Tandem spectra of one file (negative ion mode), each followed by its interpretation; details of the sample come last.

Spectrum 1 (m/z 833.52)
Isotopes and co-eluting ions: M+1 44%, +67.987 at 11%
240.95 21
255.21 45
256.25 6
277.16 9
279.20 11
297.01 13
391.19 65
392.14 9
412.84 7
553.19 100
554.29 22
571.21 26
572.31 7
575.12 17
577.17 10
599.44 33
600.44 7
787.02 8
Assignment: Ion formula probably C43H78O13P-. The call may need more than this one scan. RT = 3715 s Collision energy 35.

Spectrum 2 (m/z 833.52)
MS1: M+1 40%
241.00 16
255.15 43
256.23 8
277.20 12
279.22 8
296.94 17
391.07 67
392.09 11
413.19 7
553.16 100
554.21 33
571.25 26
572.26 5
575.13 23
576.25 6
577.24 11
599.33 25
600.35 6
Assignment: Ion formula probably C43H78O13P-. The call may need more than this one scan. RT = 3734 s Collision energy 35.

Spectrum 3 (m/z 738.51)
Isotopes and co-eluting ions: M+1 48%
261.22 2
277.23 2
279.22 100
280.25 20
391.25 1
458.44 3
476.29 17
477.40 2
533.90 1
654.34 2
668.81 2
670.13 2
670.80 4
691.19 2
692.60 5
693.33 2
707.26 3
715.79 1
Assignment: Ion formula probably C41H73NO8P-. The call may need more than this one scan. RT = 3712 s Collision energy 35.

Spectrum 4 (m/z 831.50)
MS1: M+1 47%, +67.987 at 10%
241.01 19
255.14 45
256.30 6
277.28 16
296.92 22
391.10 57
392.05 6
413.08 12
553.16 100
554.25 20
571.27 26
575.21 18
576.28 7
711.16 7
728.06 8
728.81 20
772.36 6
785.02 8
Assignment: Ion formula probably C43H76O13P-. The call may need more than this one scan. RT = 3653 s Collision energy 35.

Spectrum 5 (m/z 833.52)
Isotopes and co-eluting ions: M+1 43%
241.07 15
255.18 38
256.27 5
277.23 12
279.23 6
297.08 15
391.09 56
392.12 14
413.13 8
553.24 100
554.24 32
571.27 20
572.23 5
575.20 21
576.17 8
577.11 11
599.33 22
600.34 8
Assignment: Ion formula probably C43H78O13P-. The call may need more than this one scan. RT = 3724 s Collision energy 35.

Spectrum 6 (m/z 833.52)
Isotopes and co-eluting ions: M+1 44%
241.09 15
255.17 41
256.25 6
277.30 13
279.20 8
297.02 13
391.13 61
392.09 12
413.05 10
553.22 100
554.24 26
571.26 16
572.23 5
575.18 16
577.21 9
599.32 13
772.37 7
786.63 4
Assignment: Ion formula probably C43H78O13P-. The call may need more than this one scan. RT = 3893 s Collision energy 35.

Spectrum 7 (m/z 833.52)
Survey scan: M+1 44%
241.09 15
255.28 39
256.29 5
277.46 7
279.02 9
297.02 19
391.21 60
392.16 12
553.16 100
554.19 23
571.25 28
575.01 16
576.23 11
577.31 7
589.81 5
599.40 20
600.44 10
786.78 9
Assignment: Ion formula probably C43H78O13P-. The call may need more than this one scan. RT = 3666 s Collision energy 35.

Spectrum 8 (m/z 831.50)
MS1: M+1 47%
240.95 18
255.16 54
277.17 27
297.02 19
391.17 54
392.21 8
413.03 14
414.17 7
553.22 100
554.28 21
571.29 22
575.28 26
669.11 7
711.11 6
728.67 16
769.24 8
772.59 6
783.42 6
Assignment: Ion formula probably C43H76O13P-. The call may need more than this one scan. RT = 3615 s Collision energy 35.

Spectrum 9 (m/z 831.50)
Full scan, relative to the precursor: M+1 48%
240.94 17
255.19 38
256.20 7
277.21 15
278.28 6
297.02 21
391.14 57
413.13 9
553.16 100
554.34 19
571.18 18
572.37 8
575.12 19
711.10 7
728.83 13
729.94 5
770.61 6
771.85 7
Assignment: Ion formula probably C43H76O13P-. The call may need more than this one scan. RT = 3636 s Collision energy 35.

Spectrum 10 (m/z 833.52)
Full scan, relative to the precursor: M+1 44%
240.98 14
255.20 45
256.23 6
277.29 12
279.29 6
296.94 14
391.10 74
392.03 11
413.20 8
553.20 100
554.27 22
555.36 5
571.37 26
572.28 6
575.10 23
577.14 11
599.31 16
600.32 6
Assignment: Ion formula probably C43H78O13P-. The call may need more than this one scan. RT = 3794 s Collision energy 35.

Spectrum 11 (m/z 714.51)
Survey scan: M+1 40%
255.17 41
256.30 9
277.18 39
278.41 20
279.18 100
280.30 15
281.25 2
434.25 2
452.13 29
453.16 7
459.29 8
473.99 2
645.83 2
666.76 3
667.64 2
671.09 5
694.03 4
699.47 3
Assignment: Ion formula probably C39H73NO8P-. The call may need more than this one scan. RT = 3917 s Collision energy 35.

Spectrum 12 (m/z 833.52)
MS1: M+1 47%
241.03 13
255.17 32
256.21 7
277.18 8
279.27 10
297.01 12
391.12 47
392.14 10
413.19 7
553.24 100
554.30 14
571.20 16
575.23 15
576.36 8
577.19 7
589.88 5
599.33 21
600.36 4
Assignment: Ion formula probably C43H78O13P-. The call may need more than this one scan. RT = 3689 s Collision energy 35.

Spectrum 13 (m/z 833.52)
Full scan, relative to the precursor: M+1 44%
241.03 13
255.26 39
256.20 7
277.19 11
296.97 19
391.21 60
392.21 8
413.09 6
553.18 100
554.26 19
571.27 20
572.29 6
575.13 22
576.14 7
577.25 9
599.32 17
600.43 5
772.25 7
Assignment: Ion formula probably C43H78O13P-. The call may need more than this one scan. RT = 3836 s Collision energy 35.

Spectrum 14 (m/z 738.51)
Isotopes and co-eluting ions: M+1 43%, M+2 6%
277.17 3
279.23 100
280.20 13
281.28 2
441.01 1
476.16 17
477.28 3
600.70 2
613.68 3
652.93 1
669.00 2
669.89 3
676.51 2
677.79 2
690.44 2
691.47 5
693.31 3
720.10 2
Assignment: Ion formula probably C41H73NO8P-. The call may need more than this one scan. RT = 3710 s Collision energy 35.

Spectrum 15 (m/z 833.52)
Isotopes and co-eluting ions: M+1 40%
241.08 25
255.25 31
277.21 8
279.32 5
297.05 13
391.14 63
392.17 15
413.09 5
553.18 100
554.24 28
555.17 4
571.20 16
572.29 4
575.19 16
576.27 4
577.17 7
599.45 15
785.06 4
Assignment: Ion formula probably C43H78O13P-. The call may need more than this one scan. RT = 3824 s Collision energy 35.

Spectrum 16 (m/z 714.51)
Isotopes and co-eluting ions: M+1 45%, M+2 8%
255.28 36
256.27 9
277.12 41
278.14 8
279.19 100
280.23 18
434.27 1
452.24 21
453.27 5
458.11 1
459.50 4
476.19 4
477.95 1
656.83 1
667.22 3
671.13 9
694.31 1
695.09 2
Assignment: Ion formula probably C39H73NO8P-. The call may need more than this one scan. RT = 3912 s Collision energy 35.

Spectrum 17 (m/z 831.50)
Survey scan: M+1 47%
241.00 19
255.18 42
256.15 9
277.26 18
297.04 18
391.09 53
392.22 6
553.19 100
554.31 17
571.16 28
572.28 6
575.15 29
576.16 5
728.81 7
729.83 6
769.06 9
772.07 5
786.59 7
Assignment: Ion formula probably C43H76O13P-. The call may need more than this one scan. RT = 3849 s Collision energy 35.

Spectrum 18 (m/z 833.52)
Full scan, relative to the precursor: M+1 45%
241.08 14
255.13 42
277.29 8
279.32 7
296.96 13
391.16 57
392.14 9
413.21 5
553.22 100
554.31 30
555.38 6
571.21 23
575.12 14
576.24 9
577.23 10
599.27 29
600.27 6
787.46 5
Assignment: Ion formula probably C43H78O13P-. The call may need more than this one scan. RT = 3698 s Collision energy 35.

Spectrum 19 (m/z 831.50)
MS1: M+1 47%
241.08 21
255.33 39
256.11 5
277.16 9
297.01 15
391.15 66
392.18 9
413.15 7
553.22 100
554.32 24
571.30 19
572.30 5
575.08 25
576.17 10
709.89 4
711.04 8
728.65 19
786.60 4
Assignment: Ion formula probably C43H76O13P-. The call may need more than this one scan. RT = 3731 s Collision energy 35.

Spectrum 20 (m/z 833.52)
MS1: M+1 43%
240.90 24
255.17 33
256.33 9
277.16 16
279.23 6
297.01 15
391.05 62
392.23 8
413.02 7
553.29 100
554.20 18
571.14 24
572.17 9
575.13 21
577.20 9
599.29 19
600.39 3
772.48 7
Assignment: Ion formula probably C43H78O13P-. The call may need more than this one scan. RT = 3721 s Collision energy 35.

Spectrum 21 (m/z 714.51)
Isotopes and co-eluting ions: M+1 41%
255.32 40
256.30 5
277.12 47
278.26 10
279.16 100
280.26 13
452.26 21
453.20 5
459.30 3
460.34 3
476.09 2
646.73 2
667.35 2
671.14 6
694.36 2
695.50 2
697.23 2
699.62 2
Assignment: Ion formula probably C39H73NO8P-. The call may need more than this one scan. RT = 3896 s Collision energy 35.

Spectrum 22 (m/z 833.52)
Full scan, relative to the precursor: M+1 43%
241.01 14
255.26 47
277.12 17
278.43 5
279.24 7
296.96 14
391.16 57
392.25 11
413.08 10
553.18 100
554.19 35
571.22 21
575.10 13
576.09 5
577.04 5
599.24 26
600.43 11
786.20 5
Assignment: Ion formula probably C43H78O13P-. The call may need more than this one scan. RT = 3756 s Collision energy 35.

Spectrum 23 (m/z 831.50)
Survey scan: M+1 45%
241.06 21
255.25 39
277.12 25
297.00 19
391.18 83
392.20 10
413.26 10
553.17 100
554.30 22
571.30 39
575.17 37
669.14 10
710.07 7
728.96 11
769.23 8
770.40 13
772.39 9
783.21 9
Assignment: Ion formula probably C43H76O13P-. The call may need more than this one scan. RT = 3598 s Collision energy 35.

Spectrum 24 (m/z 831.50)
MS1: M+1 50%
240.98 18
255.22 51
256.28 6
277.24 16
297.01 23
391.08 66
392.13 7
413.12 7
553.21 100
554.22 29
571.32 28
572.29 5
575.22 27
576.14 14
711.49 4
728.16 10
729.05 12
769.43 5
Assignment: Ion formula probably C43H76O13P-. The call may need more than this one scan. RT = 3697 s Collision energy 35.

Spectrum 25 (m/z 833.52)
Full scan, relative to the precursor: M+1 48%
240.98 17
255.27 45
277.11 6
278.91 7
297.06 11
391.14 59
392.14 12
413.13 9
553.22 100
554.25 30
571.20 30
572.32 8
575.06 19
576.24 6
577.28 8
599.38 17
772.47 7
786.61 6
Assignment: Ion formula probably C43H78O13P-. The call may need more than this one scan. RT = 3810 s Collision energy 35.

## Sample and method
Acquired on: Thermo Scientific LTQ FT
Accession: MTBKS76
